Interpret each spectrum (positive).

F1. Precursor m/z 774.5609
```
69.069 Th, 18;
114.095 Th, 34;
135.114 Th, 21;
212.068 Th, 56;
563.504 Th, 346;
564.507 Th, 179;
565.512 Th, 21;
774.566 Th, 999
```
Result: Fragments: 563.504 C36H67O4+, 69.069 C5H9+. Likely formula C42H80NO9P ([M+H]+, ion C42H81NO9P+). Likely class: Glycerophospholipids. tR 158 s.

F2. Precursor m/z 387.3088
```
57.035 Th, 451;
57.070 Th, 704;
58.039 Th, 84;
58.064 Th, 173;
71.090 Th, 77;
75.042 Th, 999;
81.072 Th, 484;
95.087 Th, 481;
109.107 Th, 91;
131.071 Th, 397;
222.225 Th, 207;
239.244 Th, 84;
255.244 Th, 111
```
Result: The ion is C22H43O5+. A better scan would help confirm this. Much of the strong signal is not assigned to this ion. tR 160 s.

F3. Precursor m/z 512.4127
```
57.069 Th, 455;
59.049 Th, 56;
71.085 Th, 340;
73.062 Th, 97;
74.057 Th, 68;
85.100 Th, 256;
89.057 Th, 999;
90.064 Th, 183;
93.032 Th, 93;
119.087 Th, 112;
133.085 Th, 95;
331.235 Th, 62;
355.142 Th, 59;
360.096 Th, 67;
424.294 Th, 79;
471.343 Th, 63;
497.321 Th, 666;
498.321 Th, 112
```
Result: Fragments: 85.100 C6H13+, 71.085 C5H11+, 57.069 C4H9+. Tentative composition C26H58NO8+. Much of the strong signal is not assigned to this ion. tR 157 s.

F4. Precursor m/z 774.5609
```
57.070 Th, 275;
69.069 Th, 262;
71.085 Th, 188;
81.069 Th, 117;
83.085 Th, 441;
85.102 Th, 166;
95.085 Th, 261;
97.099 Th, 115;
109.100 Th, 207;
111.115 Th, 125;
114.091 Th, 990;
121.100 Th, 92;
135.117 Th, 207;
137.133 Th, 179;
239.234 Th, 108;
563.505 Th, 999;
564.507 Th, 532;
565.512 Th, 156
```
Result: Fragment formulas: 563.505 C36H67O4+, 114.091 C6H12NO+. Tentatively CCCCC=CCCCCCCCC(=O)OC(COC(=O)CCCCCCCCCCCCCCCC)COP(=O)(O)OCCNC(=O)CCCCC or a related isomer (C42H80NO9P, [M+H]+). tR 155 s.

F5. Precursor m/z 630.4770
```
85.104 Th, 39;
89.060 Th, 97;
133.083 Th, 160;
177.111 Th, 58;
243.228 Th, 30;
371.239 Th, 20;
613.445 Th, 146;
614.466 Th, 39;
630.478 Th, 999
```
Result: Likely formula C31H64O11 ([M+NH4]+, ion C31H68NO11+). A better scan would help confirm this. tR 148 s.
Possible structures for C31H64O11 [M+NH4]+ (probability): CCCCCCCCCCCOCCOCCOCCOCCOCCOCCOCCOCCOCCOCCO, p=40%; CCCCCC(CCCCC)OCCOCCOCCOCCOCCOCCOCCOCCOCCOCCO, p=4%; CCCCCCOCCOCCOCCOCCOCCOCCOCCOCCOCCOCCOCCCCC, p=3%; not listed, p=53%

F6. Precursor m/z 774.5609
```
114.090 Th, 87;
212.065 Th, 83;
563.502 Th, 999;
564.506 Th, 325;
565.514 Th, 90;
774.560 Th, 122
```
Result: Fragments: 563.502 C36H67O4+, 212.065 C6H15NO5P+, 114.090 C6H12NO+. Tentative composition C42H81NO9P+. Likely class: Glycerophospholipids. tR 161 s.

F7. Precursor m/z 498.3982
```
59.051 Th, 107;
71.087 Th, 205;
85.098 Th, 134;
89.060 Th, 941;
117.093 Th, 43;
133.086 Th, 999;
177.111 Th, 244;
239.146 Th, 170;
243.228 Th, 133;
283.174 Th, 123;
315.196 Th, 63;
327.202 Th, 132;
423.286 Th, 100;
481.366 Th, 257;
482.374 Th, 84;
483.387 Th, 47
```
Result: Fragment formulas: 239.146 C10H23O6+, 177.111 C8H17O4+, 133.086 C6H13O3+, 89.060 C4H9O2+. Tentatively CCCCCCCCCCCOCCOCCOCCOCCOCCOCCOCCO or a related isomer (C25H52O8, [M+NH4]+). tR 151 s.
Possible structures for C25H52O8 [M+NH4]+ (probability): CCCCCCCCCCCOCCOCCOCCOCCOCCOCCOCCO, p=53%; not listed, p=47%

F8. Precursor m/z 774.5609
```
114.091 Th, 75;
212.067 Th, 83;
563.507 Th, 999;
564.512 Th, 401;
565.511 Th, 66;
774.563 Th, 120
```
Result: Fragment formulas: 563.507 C36H67O4+, 212.067 C6H15NO5P+, 114.091 C6H12NO+. Tentatively CCCCCCC=CCCCCCCCC(=O)OC(COC(=O)CCCCCCCCCCCCCC)COP(=O)(O)OCCNC(=O)CCCCC or a related isomer (C42H80NO9P, [M+H]+). Likely class: Glycerophospholipids. tR 145 s.

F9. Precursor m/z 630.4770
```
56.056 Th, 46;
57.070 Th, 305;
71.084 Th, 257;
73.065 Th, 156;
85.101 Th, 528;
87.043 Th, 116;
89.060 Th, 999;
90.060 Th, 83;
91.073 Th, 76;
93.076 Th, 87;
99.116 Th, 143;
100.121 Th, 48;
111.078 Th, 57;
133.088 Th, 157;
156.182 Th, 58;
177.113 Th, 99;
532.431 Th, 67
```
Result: Fragments: 89.060 C4H9O2+, 85.101 C6H13+. Tentatively CCCCCCCCCCCOCCOCCOCCOCCOCCOCCOCCOCCOCCOCCO or a related isomer (C31H64O11, [M+NH4]+). Likely class: Organooxygen compounds. tR 148 s.
Possible structures for C31H64O11 [M+NH4]+ (probability): CCCCCCCCCCCOCCOCCOCCOCCOCCOCCOCCOCCOCCOCCO, p=58%; not listed, p=42%

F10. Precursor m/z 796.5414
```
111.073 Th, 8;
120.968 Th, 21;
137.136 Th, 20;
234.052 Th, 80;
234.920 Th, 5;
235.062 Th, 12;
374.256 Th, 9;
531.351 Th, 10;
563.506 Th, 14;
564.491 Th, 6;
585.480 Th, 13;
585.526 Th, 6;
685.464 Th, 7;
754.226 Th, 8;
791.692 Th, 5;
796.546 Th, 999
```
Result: Fragments: 563.506 C36H67O4+, 120.968 C2H2O4P+. Tentatively the lipid PS O-36:2 (C42H80NO9P, [M+Na]+). tR 163 s.

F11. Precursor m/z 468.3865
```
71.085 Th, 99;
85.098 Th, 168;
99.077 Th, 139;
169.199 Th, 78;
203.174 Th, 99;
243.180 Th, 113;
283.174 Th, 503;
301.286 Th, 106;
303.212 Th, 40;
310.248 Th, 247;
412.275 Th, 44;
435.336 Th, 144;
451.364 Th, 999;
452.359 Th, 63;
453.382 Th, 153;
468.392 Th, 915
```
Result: Tentatively Hexaethylene glycol monododecyl ether, CCCCCCCCCCCCOCCOCCOCCOCCOCCOCCO or a related isomer (C24H50O7, [M+NH4]+). Likely class: Organooxygen compounds. A better scan would help confirm this. tR 158 s.
Possible structures for C24H50O7 [M+NH4]+ (probability): Hexaethylene glycol monododecyl ether, CCCCCCCCCCCCOCCOCCOCCOCCOCCOCCO, p=50%; not listed, p=50%

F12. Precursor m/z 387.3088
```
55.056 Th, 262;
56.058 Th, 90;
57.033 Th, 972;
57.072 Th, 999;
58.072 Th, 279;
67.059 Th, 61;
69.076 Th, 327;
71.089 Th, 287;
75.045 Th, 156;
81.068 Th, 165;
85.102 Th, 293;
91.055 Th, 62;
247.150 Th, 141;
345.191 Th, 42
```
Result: Tentative composition C22H43O5+. A better scan would help confirm this. Much of the strong signal is not assigned to this ion. tR 160 s.

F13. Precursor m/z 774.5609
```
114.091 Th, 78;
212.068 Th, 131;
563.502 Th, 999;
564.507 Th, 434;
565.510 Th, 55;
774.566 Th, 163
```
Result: Fragments: 563.502 C36H67O4+, 212.068 C6H15NO5P+, 114.091 C6H12NO+. Likely formula C42H80NO9P ([M+H]+, ion C42H81NO9P+). tR 158 s.

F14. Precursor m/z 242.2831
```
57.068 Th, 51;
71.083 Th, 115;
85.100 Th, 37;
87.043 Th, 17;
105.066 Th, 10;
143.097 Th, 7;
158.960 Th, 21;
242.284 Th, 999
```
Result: The ion is C16H36N+. A better scan would help confirm this. tR 156 s.

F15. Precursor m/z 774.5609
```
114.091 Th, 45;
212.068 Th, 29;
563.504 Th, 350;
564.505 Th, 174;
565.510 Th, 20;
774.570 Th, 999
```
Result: Main product ions: 563.504 C36H67O4+, 114.091 C6H12NO+. Tentatively CCCCCCC=CCCCCCCCC(=O)OC(COC(=O)CCCCCCCCCCCCCC)COP(=O)(O)OCCNC(=O)CCCCC or a related isomer (C42H80NO9P, [M+H]+). tR 145 s.

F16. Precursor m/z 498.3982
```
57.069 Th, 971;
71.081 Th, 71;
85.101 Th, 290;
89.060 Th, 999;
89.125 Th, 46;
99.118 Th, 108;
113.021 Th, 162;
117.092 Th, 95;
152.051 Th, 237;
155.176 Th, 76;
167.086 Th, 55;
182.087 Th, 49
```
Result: Tentatively CCCCCCCCCCCOCCOCCOCCOCCOCCOCCOCCO or a related isomer (C25H52O8, [M+NH4]+). Likely class: Organooxygen compounds. tR 151 s.
Possible structures for C25H52O8 [M+NH4]+ (probability): CCCCCCCCCCCOCCOCCOCCOCCOCCOCCOCCO, p=52%; not listed, p=48%

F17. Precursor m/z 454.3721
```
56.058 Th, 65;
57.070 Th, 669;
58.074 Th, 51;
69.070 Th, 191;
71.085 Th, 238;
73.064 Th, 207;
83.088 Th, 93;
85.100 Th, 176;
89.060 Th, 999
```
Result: Fragments: 89.060 C4H9O2+, 57.070 C4H9+. Tentatively CCCCCCCCCCCOCCOCCOCCOCCOCCOCCO or a related isomer (C23H48O7, [M+NH4]+). Likely class: Organooxygen compounds. tR 151 s.
Possible structures for C23H48O7 [M+NH4]+ (probability): CCCCCCCCCCCOCCOCCOCCOCCOCCOCCO, p=52%; not listed, p=48%

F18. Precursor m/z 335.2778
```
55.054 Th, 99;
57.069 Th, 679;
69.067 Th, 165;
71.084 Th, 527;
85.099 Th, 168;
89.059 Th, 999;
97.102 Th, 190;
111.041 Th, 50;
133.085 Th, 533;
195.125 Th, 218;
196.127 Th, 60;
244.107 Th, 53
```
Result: Fragments: 97.102 C7H13+, 71.084 C5H11+, 57.069 C4H9+, 55.054 C4H7+. Tentatively 2-[2-[2-(2-decoxyethoxy)ethoxy]ethoxy]ethanol, CCCCCCCCCCOCCOCCOCCOCCO or a related isomer (C18H38O5, [M+H]+). Likely class: Organooxygen compounds. tR 145 s.
Possible structures for C18H38O5 [M+H]+ (probability): 2-[2-[2-(2-decoxyethoxy)ethoxy]ethoxy]ethanol, CCCCCCCCCCOCCOCCOCCOCCO, p=67%; not listed, p=33%

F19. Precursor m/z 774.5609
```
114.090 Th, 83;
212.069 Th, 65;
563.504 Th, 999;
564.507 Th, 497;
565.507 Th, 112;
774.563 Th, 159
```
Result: Fragment formulas: 563.504 C36H67O4+, 114.090 C6H12NO+. Likely formula C42H80NO9P ([M+H]+, ion C42H81NO9P+). tR 155 s.

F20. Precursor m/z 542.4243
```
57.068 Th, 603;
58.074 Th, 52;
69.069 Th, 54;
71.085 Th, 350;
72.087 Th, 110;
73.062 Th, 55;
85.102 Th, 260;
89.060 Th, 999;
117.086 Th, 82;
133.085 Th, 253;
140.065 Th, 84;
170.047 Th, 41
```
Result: Fragments: 89.060 C4H9O2+, 71.085 C5H11+, 57.068 C4H9+. Tentatively CCCCCCCCCCCOCCOCCOCCOCCOCCOCCOCCOCCO or a related isomer (C27H56O9, [M+NH4]+). Likely class: Organooxygen compounds. tR 149 s.
Possible structures for C27H56O9 [M+NH4]+ (probability): CCCCCCCCCCCOCCOCCOCCOCCOCCOCCOCCOCCO, p=58%; not listed, p=42%

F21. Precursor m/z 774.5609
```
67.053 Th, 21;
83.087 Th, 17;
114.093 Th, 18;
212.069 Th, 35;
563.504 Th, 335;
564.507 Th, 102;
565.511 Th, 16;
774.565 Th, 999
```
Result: Fragments: 563.504 C36H67O4+, 67.053 C5H7+. Likely formula C42H80NO9P ([M+H]+, ion C42H81NO9P+). Likely class: Glycerophospholipids. tR 155 s.

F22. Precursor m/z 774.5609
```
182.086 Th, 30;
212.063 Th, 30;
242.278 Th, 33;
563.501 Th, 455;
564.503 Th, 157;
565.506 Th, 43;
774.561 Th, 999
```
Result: Tentative composition C42H81NO9P+. Likely class: Glycerophospholipids. tR 156 s.

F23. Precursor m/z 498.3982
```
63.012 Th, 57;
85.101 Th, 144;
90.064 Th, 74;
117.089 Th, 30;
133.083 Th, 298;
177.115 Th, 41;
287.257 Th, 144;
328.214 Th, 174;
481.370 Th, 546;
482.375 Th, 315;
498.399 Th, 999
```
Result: Losses from the precursor: NH3 to 481.370. The ion is C25H56NO8+. A better scan would help confirm this. tR 151 s.

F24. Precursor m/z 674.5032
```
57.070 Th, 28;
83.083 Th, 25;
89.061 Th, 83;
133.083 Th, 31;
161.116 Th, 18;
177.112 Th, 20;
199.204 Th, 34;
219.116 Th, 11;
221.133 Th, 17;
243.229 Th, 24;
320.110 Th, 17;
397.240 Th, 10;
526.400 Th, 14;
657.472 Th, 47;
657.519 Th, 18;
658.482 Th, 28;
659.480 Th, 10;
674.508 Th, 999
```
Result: Tentative composition C33H72NO12+. tR 146 s.
Possible structures for C33H68O12 [M+NH4]+ (probability): CCCCCCCCCCCOCCOCCOCCOCCOCCOCCOCCOCCOCCOCCOCCO, p=13%; not listed, p=87%

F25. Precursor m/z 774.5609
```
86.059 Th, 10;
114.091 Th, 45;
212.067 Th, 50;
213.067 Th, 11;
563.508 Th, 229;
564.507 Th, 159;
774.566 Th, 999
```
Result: Likely formula C42H80NO9P ([M+H]+, ion C42H81NO9P+). tR 147 s.

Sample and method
Species: Antarctic bacteria
Mass spectrometer: Agilent QTOF
Sample: medium: ISP4; treatment: sodium nitroprusside (SNP)
Project: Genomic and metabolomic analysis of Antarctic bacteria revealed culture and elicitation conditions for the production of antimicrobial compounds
Tags: Metabolome, Antarctic, Bacteria
Repository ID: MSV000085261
